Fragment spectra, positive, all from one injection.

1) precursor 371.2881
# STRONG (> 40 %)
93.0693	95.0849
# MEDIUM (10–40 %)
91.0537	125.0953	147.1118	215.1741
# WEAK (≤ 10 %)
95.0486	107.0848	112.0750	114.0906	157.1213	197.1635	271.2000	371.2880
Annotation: Likely formula C20H38N2O4 ([M+H]+, ion C20H39N2O4+). Estimated probability 0.88. Retention 273 s.
Fragment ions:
  91.0537: C7H7+
  93.0693: C7H9+
  95.0849: C7H11+
  114.0906: C6H12NO+
  125.0953: C8H13O+
  147.1118: C6H15N2O2+
  157.1213: C9H17O2+
  197.1635: C11H21N2O+ (C9H18O3 lost)
  215.1741: C11H23N2O2+ (C9H16O2 lost)
  271.2000: C14H27N2O3+ (C6H12O lost)
  371.2880: C20H39N2O4+ precursor

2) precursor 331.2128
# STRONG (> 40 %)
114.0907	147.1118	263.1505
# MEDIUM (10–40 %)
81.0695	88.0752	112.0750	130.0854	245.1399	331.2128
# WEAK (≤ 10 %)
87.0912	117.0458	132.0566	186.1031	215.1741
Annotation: Precursor loses C5H8 to 263.1505. Low-mass fragments fit 147.1118 C6H15N2O2+, 130.0854 C6H12NO2+, 114.0907 C6H12NO+, 112.0750 C6H10NO+, 88.0752 C4H10NO+, 81.0695 C6H9+. Retention 280 s.

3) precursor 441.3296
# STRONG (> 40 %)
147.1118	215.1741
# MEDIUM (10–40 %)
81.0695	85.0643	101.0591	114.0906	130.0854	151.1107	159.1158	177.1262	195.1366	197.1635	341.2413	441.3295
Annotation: Candidate ion formulas, none certain: C24H45N2O5+ 0.81. Assuming C24H45N2O5+: peaks explained: 341.2413 C18H33N2O4+, 215.1741 C11H23N2O2+, 197.1635 C11H21N2O+, 195.1366 C12H19O2+, 177.1262 C12H17O+, 159.1158 C12H15+, 151.1107 C10H15O+, 147.1118 C6H15N2O2+, 130.0854 C6H12NO2+, 114.0906 C6H12NO+, 101.0591 C5H9O2+, 85.0643 C5H9O+, 81.0695 C6H9+. Retention 284 s.

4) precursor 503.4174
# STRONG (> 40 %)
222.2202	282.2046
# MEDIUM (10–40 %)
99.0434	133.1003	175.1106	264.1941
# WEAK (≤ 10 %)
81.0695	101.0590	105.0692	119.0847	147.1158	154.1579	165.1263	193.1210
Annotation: Candidate ion formulas, none certain: C31H55N2O3+ 0.85. If right, neutral C31H54N2O3, [M+H]+. Assuming C31H55N2O3+: fragments: 282.2046 C16H28NO3+, 264.1941 C16H26NO2+, 222.2202 C15H28N+, 193.1210 C12H17O2+, 175.1106 C12H15O+, 165.1263 C11H17O+, 154.1579 C10H20N+, 147.1158 C11H15+, 133.1003 C10H13+, 119.0847 C9H11+, 105.0692 C8H9+, 101.0590 C5H9O2+, 99.0434 C5H7O2+, 81.0695 C6H9+. Retention 285 s.

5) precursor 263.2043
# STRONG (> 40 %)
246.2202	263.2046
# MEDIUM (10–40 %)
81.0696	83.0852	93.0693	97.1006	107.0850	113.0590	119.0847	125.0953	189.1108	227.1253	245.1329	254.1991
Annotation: Not annotated. Retention 287 s.

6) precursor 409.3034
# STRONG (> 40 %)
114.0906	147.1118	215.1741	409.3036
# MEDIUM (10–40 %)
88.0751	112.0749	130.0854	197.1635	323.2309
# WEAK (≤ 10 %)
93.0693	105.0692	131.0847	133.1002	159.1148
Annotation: Likely formula C23H40N2O4 ([M+H]+, ion C23H41N2O4+). Estimated probability 0.85. Retention 293 s.
Fragment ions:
  88.0751: C4H10NO+
  93.0693: C7H9+
  105.0692: C8H9+
  112.0749: C6H10NO+
  114.0906: C6H12NO+
  130.0854: C6H12NO2+
  131.0847: C10H11+
  133.1002: C10H13+
  147.1118: C6H15N2O2+
  159.1148: C12H15+
  197.1635: C11H21N2O+
  215.1741: C11H23N2O2+ (C12H18O2 lost)
  323.2309: C18H31N2O3+ (C5H10O lost)
  409.3036: C23H41N2O4+ precursor

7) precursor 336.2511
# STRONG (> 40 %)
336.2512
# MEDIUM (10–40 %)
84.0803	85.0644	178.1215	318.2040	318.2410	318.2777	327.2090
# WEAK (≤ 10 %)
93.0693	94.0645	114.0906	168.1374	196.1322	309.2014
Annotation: Tentative composition C20H34NO3+. Estimated probability 0.77. Retention 294 s.
Fragment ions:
  84.0803: C5H10N+
  85.0644: C5H9O+
  93.0693: C7H9+
  94.0645: C6H8N+
  114.0906: C6H12NO+
  168.1374: C10H18NO+ (C10H16O2 lost)
  178.1215: C11H16NO+ (C9H18O2 lost)
  196.1322: C11H18NO2+ (C9H16O lost)
  318.2410: C20H32NO2+ (H2O lost)
  336.2512: C20H34NO3+ precursor

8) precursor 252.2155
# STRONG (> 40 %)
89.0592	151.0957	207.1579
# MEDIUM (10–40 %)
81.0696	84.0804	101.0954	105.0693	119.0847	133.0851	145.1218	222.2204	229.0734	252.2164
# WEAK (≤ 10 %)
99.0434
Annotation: Precursor loses C2H7N to 207.1579. Low-mass fragments fit 151.0957 C6H15O4+. Retention 299 s.

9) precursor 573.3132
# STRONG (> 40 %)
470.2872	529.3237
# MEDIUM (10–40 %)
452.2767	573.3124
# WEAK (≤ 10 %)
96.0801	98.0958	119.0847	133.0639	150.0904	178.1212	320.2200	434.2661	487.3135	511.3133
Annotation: Tentative composition C31H45N2O8+. Estimated probability 0.79. Retention 304 s.
Fragment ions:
  96.0801: C6H10N+
  98.0958: C6H12N+
  133.0639: C9H9O+
  150.0904: C9H12NO+
  320.2200: C19H30NO3+
  452.2767: C28H38NO4+ (C3H7NO4 lost)
  470.2872: C28H40NO5+ (C3H5NO3 lost)
  487.3135: C28H43N2O5+ (C3H2O3 lost)
  511.3133: C30H43N2O5+ (CH2O3 lost)
  529.3237: C30H45N2O6+ (CO2 lost)
  573.3124: C31H45N2O8+ precursor

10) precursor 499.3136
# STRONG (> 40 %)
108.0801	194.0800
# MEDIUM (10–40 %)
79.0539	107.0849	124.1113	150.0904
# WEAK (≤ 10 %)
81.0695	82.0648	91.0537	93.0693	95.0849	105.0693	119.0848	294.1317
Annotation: Tentative composition C29H43N2O5+. Estimated probability 0.82. Retention 306 s.
Fragment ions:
  79.0539: C6H7+
  81.0695: C6H9+
  82.0648: C5H8N+
  91.0537: C7H7+
  93.0693: C7H9+
  95.0849: C7H11+
  105.0693: C8H9+
  107.0849: C8H11+
  108.0801: C7H10N+
  119.0848: C9H11+
  124.1113: C8H14N+
  150.0904: C9H12NO+
  194.0800: C10H12NO3+
  294.1317: C15H20NO5+

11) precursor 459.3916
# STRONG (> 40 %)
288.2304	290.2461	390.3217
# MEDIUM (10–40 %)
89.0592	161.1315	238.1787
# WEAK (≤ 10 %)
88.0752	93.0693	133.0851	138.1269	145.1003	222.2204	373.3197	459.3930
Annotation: Candidate ion formulas, none certain: C29H51N2O2+ 0.78. If right, neutral C29H50N2O2, [M+H]+. Assuming C29H51N2O2+: fragment formulas: 373.3197 C24H41N2O+, 290.2461 C19H32NO+, 288.2304 C19H30NO+, 238.1787 C14H24NO2+, 222.2204 C15H28N+, 161.1315 C12H17+, 145.1003 C11H13+, 138.1269 C9H16N+, 93.0693 C7H9+, 88.0752 C4H10NO+. Retention 309 s.

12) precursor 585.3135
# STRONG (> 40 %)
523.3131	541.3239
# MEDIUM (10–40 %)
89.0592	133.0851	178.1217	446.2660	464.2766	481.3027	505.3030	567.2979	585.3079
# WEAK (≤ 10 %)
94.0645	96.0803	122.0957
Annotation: Candidate ion formulas, none certain: C32H45N2O8+ 0.42. Precursor loses CO2 to 541.3239. Low-mass fragments fit 133.0851 C6H13O3+, 122.0957 C8H12N+, 96.0803 C6H10N+, 94.0645 C6H8N+, 89.0592 C4H9O2+. Retention 312 s.

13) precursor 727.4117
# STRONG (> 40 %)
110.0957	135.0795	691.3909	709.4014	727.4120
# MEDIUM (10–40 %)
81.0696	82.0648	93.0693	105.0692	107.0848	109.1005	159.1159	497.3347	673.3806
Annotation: Candidate ion formulas, none certain: C40H59N2O10+ 0.69. If right, neutral C40H58N2O10, [M+H]+. Assuming C40H59N2O10+: fragments: 709.4014 C40H57N2O9+, 691.3909 C40H55N2O8+, 673.3806 C40H53N2O7+, 497.3347 C30H45N2O4+, 159.1159 C12H15+, 135.0795 C9H11O+, 110.0957 C7H12N+, 109.1005 C8H13+, 107.0848 C8H11+, 105.0692 C8H9+, 93.0693 C7H9+, 82.0648 C5H8N+, 81.0696 C6H9+. Precursor loses H2O to 709.4014, 2 H2O to 691.3909, 3 H2O to 673.3806. Retention 314 s.

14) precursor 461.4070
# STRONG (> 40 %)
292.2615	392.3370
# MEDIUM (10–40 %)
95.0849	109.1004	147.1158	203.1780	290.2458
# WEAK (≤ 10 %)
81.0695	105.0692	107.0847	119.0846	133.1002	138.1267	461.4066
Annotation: Tentative composition C29H53N2O2+. Estimated probability 0.79. Retention 318 s.
Fragment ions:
  81.0695: C6H9+
  95.0849: C7H11+
  105.0692: C8H9+
  107.0847: C8H11+
  109.1004: C8H13+
  119.0846: C9H11+
  133.1002: C10H13+
  138.1267: C9H16N+
  147.1158: C11H15+
  203.1780: C15H23+
  290.2458: C19H32NO+ (C10H21NO lost)
  292.2615: C19H34NO+ (C10H19NO lost)
  392.3370: C24H44N2O2+•
  461.4066: C29H53N2O2+ precursor

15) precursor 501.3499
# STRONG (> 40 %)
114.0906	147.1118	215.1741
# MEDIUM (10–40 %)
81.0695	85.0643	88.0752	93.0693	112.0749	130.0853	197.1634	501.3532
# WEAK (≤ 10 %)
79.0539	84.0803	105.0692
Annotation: Tentative composition C26H49N2O7+. Estimated probability 0.79. Retention 319 s.
Fragment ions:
  79.0539: C6H7+
  81.0695: C6H9+
  84.0803: C5H10N+
  85.0643: C5H9O+
  88.0752: C4H10NO+
  93.0693: C7H9+
  105.0692: C8H9+
  112.0749: C6H10NO+
  114.0906: C6H12NO+
  130.0853: C6H12NO2+
  147.1118: C6H15N2O2+
  197.1634: C11H21N2O+
  215.1741: C11H23N2O2+
  501.3532: C26H49N2O7+ precursor

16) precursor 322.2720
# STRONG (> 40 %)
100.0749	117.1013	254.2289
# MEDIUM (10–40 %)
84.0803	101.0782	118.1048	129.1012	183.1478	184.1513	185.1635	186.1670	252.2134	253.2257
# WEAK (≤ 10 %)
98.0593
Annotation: Low-mass fragments fit 117.1013 C5H13N2O+, 100.0749 C5H10NO+, 98.0593 C5H8NO+, 84.0803 C5H10N+. Retention 321 s.

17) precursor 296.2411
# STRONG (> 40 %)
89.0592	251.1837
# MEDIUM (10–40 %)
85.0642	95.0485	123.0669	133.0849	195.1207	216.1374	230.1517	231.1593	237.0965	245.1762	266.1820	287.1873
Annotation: Likely formula C14H30O5 ([M+NH4]+, ion C14H34NO5+). This scan alone may not settle the call. Estimated probability 0.91. Retention 323 s.
Structure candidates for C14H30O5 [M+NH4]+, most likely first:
  1-[2-[2-[2-(2-ethoxyethoxy)ethoxy]ethoxy]ethoxy]butane, CCCCOCCOCCOCCOCCOCC 0.32
  not listed 0.68
Fragment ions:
  85.0642: C5H9O+
  89.0592: C4H9O2+
  95.0485: C6H7O+
  133.0849: C6H13O3+ (C8H21NO2 lost)
  195.1207: C8H19O5+ (C6H15N lost)
  251.1837: C12H27O5+ (C2H7N lost)

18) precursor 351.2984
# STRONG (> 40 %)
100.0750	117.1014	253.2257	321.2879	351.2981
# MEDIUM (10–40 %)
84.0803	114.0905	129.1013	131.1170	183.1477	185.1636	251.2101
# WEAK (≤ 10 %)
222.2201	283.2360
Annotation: Tentative composition C21H39N2O2+. Estimated probability 0.77. Retention 325 s.
Fragment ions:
  84.0803: C5H10N+
  100.0750: C5H10NO+
  114.0905: C6H12NO+
  117.1014: C5H13N2O+
  129.1013: C6H13N2O+
  131.1170: C6H15N2O+
  183.1477: C10H19N2O+ (C11H20O lost)
  185.1636: C10H21N2O+ (C11H18O lost)
  222.2201: C15H28N+ (C6H11NO2 lost)
  251.2101: C15H27N2O+ (C6H12O lost)
  253.2257: C15H29N2O+ (C6H10O lost)
  283.2360: C16H31N2O2+ (C5H8 lost)
  321.2879: C20H37N2O+ (CH2O lost)
  351.2981: C21H39N2O2+ precursor

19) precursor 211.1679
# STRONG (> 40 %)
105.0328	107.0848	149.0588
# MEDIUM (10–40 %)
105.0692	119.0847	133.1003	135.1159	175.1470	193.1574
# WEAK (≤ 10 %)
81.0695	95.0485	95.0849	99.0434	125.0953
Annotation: Likely formula C13H22O2 ([M+H]+, ion C13H23O2+). Estimated probability 0.91. Retention 329 s.
Fragment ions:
  81.0695: C6H9+ (C7H14O2 lost)
  95.0485: C6H7O+ (C7H16O lost)
  95.0849: C7H11+ (C6H12O2 lost)
  99.0434: C5H7O2+ (C8H16 lost)
  105.0692: C8H9+ (C5H14O2 lost)
  107.0848: C8H11+ (C5H12O2 lost)
  125.0953: C8H13O+ (C5H10O lost)
  133.1003: C10H13+ (C3H10O2 lost)
  135.1159: C10H15+ (C3H8O2 lost)
  175.1470: C13H19+ (2 H2O lost)
  193.1574: C13H21O+ (H2O lost)

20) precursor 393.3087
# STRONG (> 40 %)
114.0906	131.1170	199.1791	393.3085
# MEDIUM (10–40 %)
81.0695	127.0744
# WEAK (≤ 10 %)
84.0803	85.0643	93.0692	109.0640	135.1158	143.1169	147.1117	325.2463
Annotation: Likely formula C23H40N2O3 ([M+H]+, ion C23H41N2O3+). Estimated probability 0.78. Retention 332 s.
Fragment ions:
  81.0695: C6H9+
  85.0643: C5H9O+
  109.0640: C7H9O+
  114.0906: C6H12NO+
  127.0744: C7H11O2+
  131.1170: C6H15N2O+
  135.1158: C10H15+
  143.1169: C7H15N2O+
  147.1117: C6H15N2O2+
  199.1791: C11H23N2O+ (C12H18O2 lost)
  325.2463: C18H33N2O3+ (C5H8 lost)
  393.3085: C23H41N2O3+ precursor

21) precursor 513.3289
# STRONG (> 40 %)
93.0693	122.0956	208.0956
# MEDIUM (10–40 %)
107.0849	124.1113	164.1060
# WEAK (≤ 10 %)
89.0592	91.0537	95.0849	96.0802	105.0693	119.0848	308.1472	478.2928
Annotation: Tentative composition C30H45N2O5+. Estimated probability 0.82. Retention 334 s.
Fragment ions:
  91.0537: C7H7+
  93.0693: C7H9+
  95.0849: C7H11+
  96.0802: C6H10N+
  105.0693: C8H9+
  107.0849: C8H11+
  119.0848: C9H11+
  122.0956: C8H12N+
  124.1113: C8H14N+
  164.1060: C10H14NO+
  208.0956: C11H14NO3+
  308.1472: C16H22NO5+
  478.2928: C30H40NO4+ (H2O + NH3 lost)

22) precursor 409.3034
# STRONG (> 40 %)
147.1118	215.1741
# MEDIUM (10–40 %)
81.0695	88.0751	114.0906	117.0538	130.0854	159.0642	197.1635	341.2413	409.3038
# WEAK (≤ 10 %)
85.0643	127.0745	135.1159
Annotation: Likely formula C23H40N2O4 ([M+H]+, ion C23H41N2O4+). Estimated probability 0.85. Retention 336 s.
Fragment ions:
  81.0695: C6H9+
  85.0643: C5H9O+
  88.0751: C4H10NO+
  114.0906: C6H12NO+
  117.0538: C5H9O3+
  127.0745: C7H11O2+
  130.0854: C6H12NO2+
  135.1159: C10H15+
  147.1118: C6H15N2O2+
  159.0642: C7H11O4+
  197.1635: C11H21N2O+
  215.1741: C11H23N2O2+ (C12H18O2 lost)
  341.2413: C18H33N2O4+ (C5H8 lost)
  409.3038: C23H41N2O4+ precursor

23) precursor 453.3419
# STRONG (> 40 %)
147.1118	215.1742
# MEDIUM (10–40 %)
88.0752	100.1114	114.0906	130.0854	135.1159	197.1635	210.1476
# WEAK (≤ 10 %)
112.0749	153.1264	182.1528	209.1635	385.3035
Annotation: Candidate ion formulas, none certain: C24H45N4O4+ 0.38. Low-mass fragments fit 153.1264 C10H17O+, 147.1118 C6H15N2O2+, 135.1159 C10H15+, 130.0854 C6H12NO2+, 114.0906 C6H12NO+, 112.0749 C6H10NO+, 100.1114 C6H14N+, 88.0752 C4H10NO+. Retention 340 s.

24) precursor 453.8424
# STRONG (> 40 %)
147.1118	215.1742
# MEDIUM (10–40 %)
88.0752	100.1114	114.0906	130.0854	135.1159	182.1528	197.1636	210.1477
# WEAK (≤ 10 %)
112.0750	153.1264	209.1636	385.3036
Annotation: Low-mass fragments fit 153.1264 C10H17O+, 147.1118 C6H15N2O2+, 135.1159 C10H15+, 130.0854 C6H12NO2+, 114.0906 C6H12NO+, 112.0750 C6H10NO+, 100.1114 C6H14N+, 88.0752 C4H10NO+. Retention 341 s.

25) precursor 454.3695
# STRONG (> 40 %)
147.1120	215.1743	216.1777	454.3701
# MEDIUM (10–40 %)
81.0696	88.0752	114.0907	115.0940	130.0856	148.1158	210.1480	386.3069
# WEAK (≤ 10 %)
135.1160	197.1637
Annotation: Likely formula C26H48N2O4 ([M+H]+, ion C26H49N2O4+). What was isolated is the M+1 isotope of that ion. Estimated probability 0.75. Retention 342 s.

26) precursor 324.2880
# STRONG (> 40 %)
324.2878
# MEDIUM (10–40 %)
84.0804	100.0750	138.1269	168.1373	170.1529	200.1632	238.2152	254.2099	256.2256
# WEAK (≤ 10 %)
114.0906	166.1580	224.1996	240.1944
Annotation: Tentative composition C20H38NO2+. Estimated probability 0.65. Retention 342 s.
Fragment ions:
  84.0804: C5H10N+
  100.0750: C5H10NO+
  114.0906: C6H12NO+
  138.1269: C9H16N+ (C11H22O2 lost)
  166.1580: C11H20N+ (C9H18O2 lost)
  168.1373: C10H18NO+ (C10H20O lost)
  170.1529: C10H20NO+ (C10H18O lost)
  200.1632: C11H22NO2+ (C9H16 lost)
  224.1996: C14H26NO+ (C6H12O lost)
  238.2152: C15H28NO+ (C5H10O lost)
  240.1944: C14H26NO2+ (C6H12 lost)
  254.2099: C15H28NO2+ (C5H10 lost)
  256.2256: C15H30NO2+ (C5H8 lost)
  324.2878: C20H38NO2+ precursor

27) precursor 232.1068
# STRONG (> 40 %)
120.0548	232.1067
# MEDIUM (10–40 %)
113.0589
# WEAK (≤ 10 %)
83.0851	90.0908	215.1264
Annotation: Candidate ion formulas, none certain: C12H14N3O2+ 0.77. If right, neutral C12H13N3O2, [M+H]+. Assuming C12H14N3O2+: assigned ions: 120.0548 C6H6N3+, 113.0589 C6H9O2+. Retention 345 s.

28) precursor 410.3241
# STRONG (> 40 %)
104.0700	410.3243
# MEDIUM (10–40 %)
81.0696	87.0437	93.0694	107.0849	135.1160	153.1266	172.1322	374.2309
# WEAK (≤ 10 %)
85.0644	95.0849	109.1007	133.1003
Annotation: Low-mass fragments fit 172.1322 C9H18NO2+, 153.1266 C10H17O+, 135.1160 C10H15+, 133.1003 C10H13+, 109.1007 C8H13+, 107.0849 C8H11+, 104.0700 C4H10NO2+, 95.0849 C7H11+, 93.0694 C7H9+, 87.0437 C4H7O2+, 85.0644 C5H9O+, 81.0696 C6H9+. Retention 347 s.

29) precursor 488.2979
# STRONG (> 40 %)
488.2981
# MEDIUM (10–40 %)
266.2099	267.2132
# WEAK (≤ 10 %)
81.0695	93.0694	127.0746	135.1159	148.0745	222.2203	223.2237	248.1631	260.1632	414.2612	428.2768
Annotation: Precursor loses C2H4O2 to 428.2768. Low-mass fragments fit 135.1159 C10H15+, 127.0746 C7H11O2+, 93.0694 C7H9+, 81.0695 C6H9+. Retention 347 s.

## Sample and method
Source given for the study: environmental samples
MS platform: Q Exactive
Bloom: 1
Material: sea spray aerosol
Setting: BEAST 2018 mesocosm experiment
Project: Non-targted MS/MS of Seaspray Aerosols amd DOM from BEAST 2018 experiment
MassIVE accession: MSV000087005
